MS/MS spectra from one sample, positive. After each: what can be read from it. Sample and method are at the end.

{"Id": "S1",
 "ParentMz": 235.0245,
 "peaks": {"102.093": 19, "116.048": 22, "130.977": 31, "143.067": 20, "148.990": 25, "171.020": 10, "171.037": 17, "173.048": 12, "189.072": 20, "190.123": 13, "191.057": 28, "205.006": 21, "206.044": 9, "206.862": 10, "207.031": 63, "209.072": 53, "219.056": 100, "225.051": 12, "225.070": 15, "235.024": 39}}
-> Losses from the precursor: CO to 207.031. Retention time: 87 s.

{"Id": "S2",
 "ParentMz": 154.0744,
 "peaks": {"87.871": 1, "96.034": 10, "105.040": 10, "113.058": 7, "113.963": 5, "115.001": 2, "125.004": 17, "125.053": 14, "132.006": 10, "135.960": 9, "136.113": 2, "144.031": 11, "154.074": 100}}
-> No annotation. Retention time: 116 s.

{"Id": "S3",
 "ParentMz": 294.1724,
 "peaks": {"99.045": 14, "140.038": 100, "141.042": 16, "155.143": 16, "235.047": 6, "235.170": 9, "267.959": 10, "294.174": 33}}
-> Candidate ion formulas, none certain: C13H28NO4S+ (66% of fragment height). Retention time: 255 s.

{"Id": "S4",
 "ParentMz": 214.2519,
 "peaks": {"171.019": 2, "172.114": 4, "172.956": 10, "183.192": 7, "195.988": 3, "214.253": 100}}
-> Best ion formula, uncertain: C14H32N+. Retention time: 298 s.

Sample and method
Source: Homo sapiens
Acquired on: maXis
Sample: clinical group: healthy; extract: ethanol-water 1:1; method: C18 reverse phase, ESI positive, maXis; material: facial skin swab
Project: Shiseido skin samples
Keywords: skin, beauty products
